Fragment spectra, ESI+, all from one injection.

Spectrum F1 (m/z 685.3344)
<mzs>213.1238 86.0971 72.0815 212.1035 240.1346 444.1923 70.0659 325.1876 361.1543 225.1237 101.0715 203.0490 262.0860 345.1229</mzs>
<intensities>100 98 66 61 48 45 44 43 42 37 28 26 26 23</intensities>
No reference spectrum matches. Formula: undetermined. Fragments with one fitting formula: 101.0715 C4H9N2O+, 86.0971 C5H12N+, 72.0815 C4H10N+, 70.0659 C4H8N+. Commonly read as 86.0971 (leucine or isoleucine immonium), 70.0659 (proline immonium), though other structures fit. Observed at 9.5 min.

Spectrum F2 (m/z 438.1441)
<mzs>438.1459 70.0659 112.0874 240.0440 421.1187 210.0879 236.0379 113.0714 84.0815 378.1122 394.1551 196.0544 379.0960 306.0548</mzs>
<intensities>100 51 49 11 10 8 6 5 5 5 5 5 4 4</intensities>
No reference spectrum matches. Formula candidates: C19H17FN9O3+ (93% of fragment height); C26H20N3O4+ (85% of fragment height); C18H24N5O6S+ (93% of fragment height). Mass differences fit NH3 to 421.1187. Fragments with one fitting formula: 113.0714 C5H9N2O+, 84.0815 C5H10N+, 70.0659 C4H8N+. Commonly read as 70.0659 (proline immonium), though other structures fit. Observed at 9.5 min.

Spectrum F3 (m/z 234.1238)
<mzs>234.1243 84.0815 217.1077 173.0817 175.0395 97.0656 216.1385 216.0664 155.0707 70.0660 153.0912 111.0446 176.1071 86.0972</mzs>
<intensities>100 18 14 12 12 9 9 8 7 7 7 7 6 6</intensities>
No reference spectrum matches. Formula: undetermined. Fragments with one fitting formula: 111.0446 C6H7O2+, 97.0656 C6H9O+, 86.0972 C5H12N+, 84.0815 C5H10N+, 70.0660 C4H8N+. Commonly read as 86.0972 (leucine or isoleucine immonium), 84.0815 (lysine or pipecolate immonium), 70.0660 (proline immonium), though other structures fit. Observed at 9.6 min.

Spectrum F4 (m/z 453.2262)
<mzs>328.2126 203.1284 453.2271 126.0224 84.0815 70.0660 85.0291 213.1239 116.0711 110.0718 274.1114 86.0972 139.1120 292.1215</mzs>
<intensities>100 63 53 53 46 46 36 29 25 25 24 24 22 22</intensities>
C19H37N2O8S+; most likely C19H36N2O8S as [M+H]+. No structure assigned. (p = 0.84). Observed at 9.6 min.
Assigned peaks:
70.0660 C4H8N+
84.0815 C5H10N+
85.0291 C4H5O2+
86.0972 C5H12N+
116.0711 C5H10NO2+
126.0224 C2H8NO3S+
139.1120 C9H15O+
203.1284 C10H19O4+
213.1239 C10H17N2O3+
274.1114 C12H20NO4S+
292.1215 C12H22NO5S+
328.2126 C17H30NO5+
453.2271 C19H37N2O8S+ precursor
Candidates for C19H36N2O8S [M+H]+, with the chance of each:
C[N+](C)(C)CC(CC(=O)[O-])OC(=O)CCCCCCCCC(=O)NCCS(=O)(=O)O (in silico): 22%
none of these: 78%

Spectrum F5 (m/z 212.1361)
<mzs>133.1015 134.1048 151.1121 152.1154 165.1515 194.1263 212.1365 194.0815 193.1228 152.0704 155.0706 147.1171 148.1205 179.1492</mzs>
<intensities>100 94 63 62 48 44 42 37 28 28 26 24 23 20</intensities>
Ion formula C12H19O3+; adduct and structure open. The selected precursor is its M+1 isotope peak. Observed at 9.6 min.

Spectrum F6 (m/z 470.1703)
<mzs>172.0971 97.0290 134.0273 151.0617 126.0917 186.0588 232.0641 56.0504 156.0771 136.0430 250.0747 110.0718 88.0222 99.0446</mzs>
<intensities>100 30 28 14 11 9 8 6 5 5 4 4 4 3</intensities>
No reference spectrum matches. Formula: undetermined. Fragments with one fitting formula: 156.0771 C6H10N3O2+, 97.0290 C5H5O2+, 56.0504 C3H6N+. Observed at 9.6 min.

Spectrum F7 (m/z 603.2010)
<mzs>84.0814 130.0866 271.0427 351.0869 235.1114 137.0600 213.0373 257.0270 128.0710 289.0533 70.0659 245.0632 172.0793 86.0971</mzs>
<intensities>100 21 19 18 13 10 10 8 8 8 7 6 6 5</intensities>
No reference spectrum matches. Formula: undetermined. Fragments with one fitting formula: 84.0814 C5H10N+, 70.0659 C4H8N+. Commonly read as 84.0814 (lysine or pipecolate immonium), though other structures fit. Observed at 9.6 min.

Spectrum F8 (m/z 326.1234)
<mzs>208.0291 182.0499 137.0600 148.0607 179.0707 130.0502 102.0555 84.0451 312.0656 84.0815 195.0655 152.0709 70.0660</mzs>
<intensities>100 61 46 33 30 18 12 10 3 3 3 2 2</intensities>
C15H20NO7+; most likely C15H19NO7 as [M+H]+. No structure assigned. Some main peaks are unassigned, so the spectrum may be mixed. Observed at 9.7 min.

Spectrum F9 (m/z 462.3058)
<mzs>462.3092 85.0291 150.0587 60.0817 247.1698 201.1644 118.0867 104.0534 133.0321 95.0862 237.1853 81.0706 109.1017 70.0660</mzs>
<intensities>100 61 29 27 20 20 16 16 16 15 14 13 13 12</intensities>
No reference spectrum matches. Formula candidates: C27H44NO3S+ (92% of fragment height). Fragments with one fitting formula: 118.0867 C5H12NO2+, 109.1017 C8H13+, 95.0862 C7H11+, 85.0291 C4H5O2+, 81.0706 C6H9+, 70.0660 C4H8N+, 60.0817 C3H10N+. Commonly read as 85.0291 (the acylcarnitine marker), 70.0660 (proline immonium), though other structures fit. Observed at 9.7 min.

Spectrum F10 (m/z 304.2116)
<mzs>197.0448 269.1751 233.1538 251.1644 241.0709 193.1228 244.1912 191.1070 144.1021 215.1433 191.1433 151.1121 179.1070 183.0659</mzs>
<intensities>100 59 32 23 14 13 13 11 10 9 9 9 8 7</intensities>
C15H30NO5+; most likely C15H26O5 as [M+NH4]+. No structure assigned. (p = 0.92). Observed at 9.7 min.
Assigned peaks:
151.1121 C10H15O+
191.1070 C12H15O2+
191.1433 C13H19O+
193.1228 C12H17O2+
215.1433 C15H19O+
233.1538 C15H21O2+
244.1912 C13H26NO3+
251.1644 C15H23O3+
269.1751 C15H25O4+

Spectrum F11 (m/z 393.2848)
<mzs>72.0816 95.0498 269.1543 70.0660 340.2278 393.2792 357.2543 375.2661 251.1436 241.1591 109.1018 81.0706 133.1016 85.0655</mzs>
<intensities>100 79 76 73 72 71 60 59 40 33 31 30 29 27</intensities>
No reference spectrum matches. Formula: undetermined. Fragments with one fitting formula: 133.1016 C10H13+, 109.1018 C8H13+, 95.0498 C6H7O+, 85.0655 C5H9O+, 81.0706 C6H9+, 72.0816 C4H10N+, 70.0660 C4H8N+. Commonly read as 70.0660 (proline immonium), though other structures fit. Observed at 9.7 min.

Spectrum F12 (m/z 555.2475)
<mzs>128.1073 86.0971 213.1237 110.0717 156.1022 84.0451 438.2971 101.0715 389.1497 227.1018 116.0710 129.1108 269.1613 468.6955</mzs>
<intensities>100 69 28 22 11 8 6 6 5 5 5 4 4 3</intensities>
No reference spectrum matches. Formula: undetermined. Fragments with one fitting formula: 101.0715 C4H9N2O+, 86.0971 C5H12N+, 84.0451 C4H6NO+. Commonly read as 86.0971 (leucine or isoleucine immonium), though other structures fit. Observed at 9.7 min.

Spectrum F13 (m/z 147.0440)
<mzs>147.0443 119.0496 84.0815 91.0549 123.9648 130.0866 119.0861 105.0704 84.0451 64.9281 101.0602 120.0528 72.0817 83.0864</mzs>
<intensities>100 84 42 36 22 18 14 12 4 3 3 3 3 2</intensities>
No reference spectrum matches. Formula: undetermined. Mass differences fit CO to 119.0496. Fragments with one fitting formula: 91.0549 C7H7+, 84.0815 C5H10N+. Commonly read as 91.0549 (benzyl or tropylium), 84.0815 (lysine or pipecolate immonium), though other structures fit. Observed at 9.7 min.

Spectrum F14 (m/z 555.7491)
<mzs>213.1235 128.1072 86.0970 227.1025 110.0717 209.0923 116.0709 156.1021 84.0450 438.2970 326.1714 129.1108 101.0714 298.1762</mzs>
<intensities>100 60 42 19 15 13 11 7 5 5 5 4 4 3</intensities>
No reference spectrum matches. Formula: undetermined. Fragments with one fitting formula: 116.0709 C5H10NO2+, 110.0717 C5H8N3+, 86.0970 C5H12N+, 84.0450 C4H6NO+. Commonly read as 86.0970 (leucine or isoleucine immonium), though other structures fit. Observed at 9.7 min.

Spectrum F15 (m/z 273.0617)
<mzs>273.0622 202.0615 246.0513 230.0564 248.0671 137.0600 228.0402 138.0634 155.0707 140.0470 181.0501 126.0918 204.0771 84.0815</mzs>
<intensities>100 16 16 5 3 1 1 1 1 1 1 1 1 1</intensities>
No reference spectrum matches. Formula candidates: C12H9N4O4+ (60% of fragment height). Mass differences fit HCN to 246.0513, HNCO to 230.0564. Observed at 9.7 min.

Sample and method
Sample origin: Mus musculus
Mass spectrometer: Q-Exactive
Study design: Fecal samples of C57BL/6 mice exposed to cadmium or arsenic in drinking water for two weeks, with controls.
Strain: C57BL/6
Material: feces
Medium: drinking water
Method: nanoLC Q-Exactive positive DDA
Time: 2 weeks exposure
Project: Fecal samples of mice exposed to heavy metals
